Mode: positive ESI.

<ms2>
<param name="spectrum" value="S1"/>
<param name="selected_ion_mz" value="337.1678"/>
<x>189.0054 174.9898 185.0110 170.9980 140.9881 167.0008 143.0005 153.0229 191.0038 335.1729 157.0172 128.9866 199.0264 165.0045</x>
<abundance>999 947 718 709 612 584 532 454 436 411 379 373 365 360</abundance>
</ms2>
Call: Likely metal adduct ion. (p = 0.71). Eluted at 486 s.

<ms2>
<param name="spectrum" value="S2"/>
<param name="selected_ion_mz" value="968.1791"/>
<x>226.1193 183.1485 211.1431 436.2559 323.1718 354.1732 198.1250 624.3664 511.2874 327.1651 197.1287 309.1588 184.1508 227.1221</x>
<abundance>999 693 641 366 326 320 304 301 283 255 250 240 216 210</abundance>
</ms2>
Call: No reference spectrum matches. No confident formula. Eluted at 303 s.

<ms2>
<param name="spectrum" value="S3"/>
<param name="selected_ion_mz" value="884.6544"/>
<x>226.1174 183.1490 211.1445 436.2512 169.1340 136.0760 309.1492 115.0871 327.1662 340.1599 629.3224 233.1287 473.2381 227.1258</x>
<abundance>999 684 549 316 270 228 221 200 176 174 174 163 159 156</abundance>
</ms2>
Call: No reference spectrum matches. No confident formula. Low-mass fragments fit 169.1340 C9H17N2O+, 136.0760 C8H10NO+, 115.0871 C5H11N2O+. Eluted at 301 s.

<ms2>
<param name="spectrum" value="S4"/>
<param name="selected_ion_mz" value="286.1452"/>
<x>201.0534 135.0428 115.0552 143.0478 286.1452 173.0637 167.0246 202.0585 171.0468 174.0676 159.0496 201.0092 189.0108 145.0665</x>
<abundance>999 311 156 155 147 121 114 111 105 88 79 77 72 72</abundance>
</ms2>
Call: Composition C17H20NO3+; not identified further. A better scan would help confirm this. Eluted at 331 s.

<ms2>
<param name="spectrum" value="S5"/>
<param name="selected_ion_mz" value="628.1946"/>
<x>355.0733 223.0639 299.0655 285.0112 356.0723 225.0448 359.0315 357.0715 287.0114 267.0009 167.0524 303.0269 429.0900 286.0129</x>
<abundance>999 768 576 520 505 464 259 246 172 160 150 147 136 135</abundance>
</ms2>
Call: Likely siloxane background ion. (p = 0.95). Eluted at 544 s.

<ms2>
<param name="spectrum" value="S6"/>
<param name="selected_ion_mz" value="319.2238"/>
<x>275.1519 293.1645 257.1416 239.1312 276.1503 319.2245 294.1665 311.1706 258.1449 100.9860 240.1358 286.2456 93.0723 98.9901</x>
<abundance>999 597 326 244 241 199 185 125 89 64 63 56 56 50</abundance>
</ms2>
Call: Composition C18H32NaO3+; not identified further. This ion alone may not settle the call. Some main peaks are unassigned, so the spectrum may be mixed. Eluted at 419 s.

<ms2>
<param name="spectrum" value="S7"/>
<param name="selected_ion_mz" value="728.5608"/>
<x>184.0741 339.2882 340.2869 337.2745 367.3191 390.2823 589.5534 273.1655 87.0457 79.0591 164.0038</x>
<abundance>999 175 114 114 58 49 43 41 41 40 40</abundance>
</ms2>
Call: Ion formula probably C41H79NO7P+. Likely class: Glycerophospholipids. A better scan would help confirm this. (p = 0.85). Eluted at 585 s.
Peaks:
  340.2869 = C20H38NO3+
  337.2745 = C21H37O3+
  273.1655 = C21H21+
  184.0741 = C5H15NO4P+

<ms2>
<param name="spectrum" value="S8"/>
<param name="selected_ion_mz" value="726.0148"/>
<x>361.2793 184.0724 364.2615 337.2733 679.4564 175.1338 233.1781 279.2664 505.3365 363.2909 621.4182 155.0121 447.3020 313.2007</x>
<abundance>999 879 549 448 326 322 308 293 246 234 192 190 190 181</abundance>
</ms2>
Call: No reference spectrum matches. No confident formula. Eluted at 553 s.

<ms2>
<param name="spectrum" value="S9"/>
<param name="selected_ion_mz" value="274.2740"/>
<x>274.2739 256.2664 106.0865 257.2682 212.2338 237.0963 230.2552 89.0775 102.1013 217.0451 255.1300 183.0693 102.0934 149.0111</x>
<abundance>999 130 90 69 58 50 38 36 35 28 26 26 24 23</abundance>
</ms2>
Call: Composition C16H36NO2+; not identified further. Eluted at 320 s.

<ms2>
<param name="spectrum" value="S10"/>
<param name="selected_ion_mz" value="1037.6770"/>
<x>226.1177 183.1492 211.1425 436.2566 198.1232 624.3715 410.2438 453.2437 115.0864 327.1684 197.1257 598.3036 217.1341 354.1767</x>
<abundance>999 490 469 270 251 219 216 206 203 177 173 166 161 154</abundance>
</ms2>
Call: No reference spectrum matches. No confident formula. Low-mass fragments fit 115.0864 C5H11N2O+. Eluted at 301 s.

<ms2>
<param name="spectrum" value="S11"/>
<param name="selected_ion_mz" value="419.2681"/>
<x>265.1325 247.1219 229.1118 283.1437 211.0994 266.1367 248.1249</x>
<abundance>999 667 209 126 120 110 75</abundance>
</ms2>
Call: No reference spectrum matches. Ranked ion formulas (unconfirmed): C19H39N4O4S+ (76% of fragment height). Eluted at 366 s.

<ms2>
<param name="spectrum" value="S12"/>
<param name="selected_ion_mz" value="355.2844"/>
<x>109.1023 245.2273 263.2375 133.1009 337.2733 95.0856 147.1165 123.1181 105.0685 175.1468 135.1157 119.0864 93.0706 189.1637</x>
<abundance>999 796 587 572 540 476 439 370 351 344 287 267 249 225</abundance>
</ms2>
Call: C21H39O4+; most likely C21H38O4 as [M+H]+. No structure assigned. (p = 0.91). Eluted at 453 s.
Peaks:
  337.2733 = C21H37O3+
  263.2375 = C18H31O+
  245.2273 = C18H29+
  189.1637 = C14H21+
  147.1165 = C11H15+
  133.1009 = C10H13+
  119.0864 = C9H11+
  109.1023 = C8H13+
  95.0856 = C7H11+
  93.0706 = C7H9+

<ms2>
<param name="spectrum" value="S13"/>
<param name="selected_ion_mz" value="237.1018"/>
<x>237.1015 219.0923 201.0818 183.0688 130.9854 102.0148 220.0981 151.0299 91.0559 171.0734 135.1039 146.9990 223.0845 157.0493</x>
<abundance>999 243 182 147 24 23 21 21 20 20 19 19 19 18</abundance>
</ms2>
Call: Ion formula probably C15H13N2O+. A better scan would help confirm this. (p = 0.74). Eluted at 310 s.
Peaks:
  237.1015 = precursor
  219.0923 = C15H11N2+
  183.0688 = C12H9NO+•

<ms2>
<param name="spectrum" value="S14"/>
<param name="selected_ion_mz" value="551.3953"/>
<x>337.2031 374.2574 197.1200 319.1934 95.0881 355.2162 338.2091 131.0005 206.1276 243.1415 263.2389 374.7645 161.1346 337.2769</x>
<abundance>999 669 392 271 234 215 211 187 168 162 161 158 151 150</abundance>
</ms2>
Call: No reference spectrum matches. No confident formula. Eluted at 459 s.

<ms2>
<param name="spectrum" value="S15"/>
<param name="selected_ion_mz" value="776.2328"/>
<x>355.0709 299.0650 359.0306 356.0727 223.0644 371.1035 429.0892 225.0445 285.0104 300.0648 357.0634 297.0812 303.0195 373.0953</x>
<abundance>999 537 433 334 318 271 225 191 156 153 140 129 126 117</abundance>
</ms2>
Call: Likely siloxane background ion. (p = 0.95). Eluted at 597 s.

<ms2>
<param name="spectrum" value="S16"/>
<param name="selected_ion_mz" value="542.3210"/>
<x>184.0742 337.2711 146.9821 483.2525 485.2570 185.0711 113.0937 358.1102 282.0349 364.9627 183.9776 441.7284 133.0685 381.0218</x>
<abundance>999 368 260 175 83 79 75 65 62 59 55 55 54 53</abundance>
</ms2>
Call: Ion formula probably C26H50NNaO7P+. Likely class: Glycerophospholipids. (p = 0.87). Eluted at 375 s.
Peaks:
  337.2711 = C19H38NaO3+
  183.9776 = C4H4NNaO4P+
  146.9821 = C2H5NaO4P+

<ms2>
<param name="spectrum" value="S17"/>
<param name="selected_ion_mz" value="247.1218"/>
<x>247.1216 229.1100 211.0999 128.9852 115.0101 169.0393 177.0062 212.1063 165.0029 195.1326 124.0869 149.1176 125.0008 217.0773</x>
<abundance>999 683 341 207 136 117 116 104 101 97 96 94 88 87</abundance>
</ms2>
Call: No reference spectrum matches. No confident formula. Low-mass fragments fit 124.0869 C6H10N3+. Eluted at 367 s.

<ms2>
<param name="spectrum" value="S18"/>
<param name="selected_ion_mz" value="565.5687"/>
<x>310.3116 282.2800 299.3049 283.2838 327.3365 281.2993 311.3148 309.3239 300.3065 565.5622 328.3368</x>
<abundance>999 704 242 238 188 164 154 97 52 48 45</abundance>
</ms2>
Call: [M+H]+ of C36H72N2O2; probably N-[2-(hexadecanoylamino)ethyl]octadecanamide, CCCCCCCCCCCCCCCCCC(=O)NCCNC(=O)CCCCCCCCCCCCCCC or a near isomer. Likely class: Fatty Acyls. A better scan would help confirm this. (p = 0.72). Eluted at 557 s.
Peaks:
  565.5622 = precursor
  327.3365 = C20H43N2O+
  310.3116 = C20H40NO+
  299.3049 = C18H39N2O+
  282.2800 = C18H36NO+
Structure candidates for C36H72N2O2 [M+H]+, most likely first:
  N-[2-(hexadecanoylamino)ethyl]octadecanamide, CCCCCCCCCCCCCCCCCC(=O)NCCNC(=O)CCCCCCCCCCCCCCC: 72%
  other: 28%

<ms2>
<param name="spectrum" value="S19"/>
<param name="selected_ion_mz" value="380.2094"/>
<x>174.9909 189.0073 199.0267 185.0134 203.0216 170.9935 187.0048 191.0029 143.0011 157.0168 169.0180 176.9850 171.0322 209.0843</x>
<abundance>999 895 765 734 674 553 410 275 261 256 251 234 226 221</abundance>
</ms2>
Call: Likely metal adduct ion. (p = 0.60). Eluted at 511 s.

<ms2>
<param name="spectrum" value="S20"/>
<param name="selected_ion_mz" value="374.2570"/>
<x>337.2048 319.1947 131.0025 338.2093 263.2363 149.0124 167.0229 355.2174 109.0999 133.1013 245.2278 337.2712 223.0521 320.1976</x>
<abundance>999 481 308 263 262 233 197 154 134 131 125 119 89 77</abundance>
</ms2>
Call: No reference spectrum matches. No confident formula. Low-mass fragments fit 133.1013 C10H13+. Eluted at 454 s.

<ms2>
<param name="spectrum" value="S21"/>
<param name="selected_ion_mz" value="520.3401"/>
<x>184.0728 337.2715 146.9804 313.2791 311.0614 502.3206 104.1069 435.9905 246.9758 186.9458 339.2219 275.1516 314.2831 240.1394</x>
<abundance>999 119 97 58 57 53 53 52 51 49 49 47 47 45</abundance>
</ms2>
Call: A weak lead: LPC 18:2, C26H50NO7P, [M+H]+. (p = 0.61). Eluted at 386 s.
Peaks:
  240.1394 = C16H18NO+
  184.0728 = C5H15NO4P+
  104.1069 = C5H14NO+

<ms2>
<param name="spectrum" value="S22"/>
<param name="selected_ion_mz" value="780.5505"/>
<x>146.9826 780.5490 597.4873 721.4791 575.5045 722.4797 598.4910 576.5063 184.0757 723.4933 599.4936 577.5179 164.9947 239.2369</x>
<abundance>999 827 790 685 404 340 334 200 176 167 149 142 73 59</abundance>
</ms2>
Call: A weak lead: PC 34:2, C42H80NO8P, [M+Na]+. (p = 0.61). Eluted at 512 s.
Peaks:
  780.5490 = precursor
  723.4933 = C39H73NaO8P+
  721.4791 = C39H71NaO8P+
  239.2369 = C16H31O+
  184.0757 = C12H10NO+
  146.9826 = C2H5NaO4P+

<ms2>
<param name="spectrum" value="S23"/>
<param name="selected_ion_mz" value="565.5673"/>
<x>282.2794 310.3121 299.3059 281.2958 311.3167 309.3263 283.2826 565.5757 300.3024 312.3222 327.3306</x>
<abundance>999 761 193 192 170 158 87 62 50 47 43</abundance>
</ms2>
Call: [M+H]+ of C36H72N2O2; probably N-[2-(hexadecanoylamino)ethyl]octadecanamide, CCCCCCCCCCCCCCCCCC(=O)NCCNC(=O)CCCCCCCCCCCCCCC or a near isomer. Likely class: Fatty Acyls. (p = 0.73). Eluted at 589 s.
Peaks:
  310.3121 = C20H40NO+
  309.3263 = C20H41N2+
  299.3059 = C18H39N2O+
  282.2794 = C18H36NO+
  281.2958 = C18H37N2+
Structure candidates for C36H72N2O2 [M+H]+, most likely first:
  N-[2-(hexadecanoylamino)ethyl]octadecanamide, CCCCCCCCCCCCCCCCCC(=O)NCCNC(=O)CCCCCCCCCCCCCCC: 73%
  other: 27%

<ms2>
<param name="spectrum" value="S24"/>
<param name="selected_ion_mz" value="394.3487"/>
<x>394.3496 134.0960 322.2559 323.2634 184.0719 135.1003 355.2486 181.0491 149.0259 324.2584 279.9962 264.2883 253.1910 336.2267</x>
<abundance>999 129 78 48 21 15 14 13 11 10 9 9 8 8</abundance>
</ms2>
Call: Ion formula probably C28H44N+. A better scan would help confirm this. Eluted at 595 s.

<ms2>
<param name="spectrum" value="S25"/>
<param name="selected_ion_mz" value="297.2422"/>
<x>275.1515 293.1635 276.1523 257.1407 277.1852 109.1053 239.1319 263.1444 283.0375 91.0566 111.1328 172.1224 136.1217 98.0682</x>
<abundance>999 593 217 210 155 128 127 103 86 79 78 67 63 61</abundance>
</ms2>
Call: Ion formula probably C18H33O3+. Some main peaks are unassigned, so the spectrum may be mixed. Eluted at 420 s.

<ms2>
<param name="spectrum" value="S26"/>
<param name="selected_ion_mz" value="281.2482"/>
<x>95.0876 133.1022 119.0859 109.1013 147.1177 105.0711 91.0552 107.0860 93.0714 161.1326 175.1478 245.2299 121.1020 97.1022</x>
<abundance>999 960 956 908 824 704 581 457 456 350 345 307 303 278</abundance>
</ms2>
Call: Composition C18H33O2+; not identified further. (p = 1.00). Eluted at 485 s.
Peaks:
  147.1177 = C11H15+
  133.1022 = C10H13+
  121.1020 = C9H13+
  119.0859 = C9H11+
  109.1013 = C8H13+
  107.0860 = C8H11+
  97.1022 = C7H13+
  91.0552 = C7H7+

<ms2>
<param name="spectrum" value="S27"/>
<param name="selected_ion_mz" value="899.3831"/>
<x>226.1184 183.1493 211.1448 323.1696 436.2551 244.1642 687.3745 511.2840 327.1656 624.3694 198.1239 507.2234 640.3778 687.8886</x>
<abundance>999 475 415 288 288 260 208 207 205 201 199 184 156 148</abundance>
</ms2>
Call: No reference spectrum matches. No confident formula. Eluted at 299 s.

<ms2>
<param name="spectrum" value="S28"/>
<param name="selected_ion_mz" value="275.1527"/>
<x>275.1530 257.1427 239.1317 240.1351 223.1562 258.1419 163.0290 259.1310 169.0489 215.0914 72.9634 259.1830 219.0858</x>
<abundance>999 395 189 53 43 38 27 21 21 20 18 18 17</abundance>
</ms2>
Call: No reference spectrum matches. No confident formula. Precursor loses H2O to 257.1427, 2 H2O to 239.1317. Eluted at 416 s.

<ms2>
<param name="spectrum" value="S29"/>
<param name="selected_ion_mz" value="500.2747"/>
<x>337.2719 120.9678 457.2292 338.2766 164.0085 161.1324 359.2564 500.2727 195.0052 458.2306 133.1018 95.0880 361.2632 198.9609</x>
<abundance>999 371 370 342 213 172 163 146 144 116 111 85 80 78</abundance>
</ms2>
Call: Probably LPE 18:2, C23H44NO7P, as [M+Na]+. (p = 0.85). Eluted at 371 s.
Peaks:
  500.2727 = precursor
  359.2564 = C21H36NaO3+
  337.2719 = C19H38NaO3+
  164.0085 = C2H8NNaO4P+
  161.1324 = C12H17+
  133.1018 = C10H13+
  120.9678 = C2H2O4P+

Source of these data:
Organism or sample type: Homo sapiens
Instrument: maXis
This injection: material: breast milk; extract: methanol-water (4:1); method: positive ESI, C18 RP-UPLC, maXis Impact, 10 uL injection; clinical group: healthy
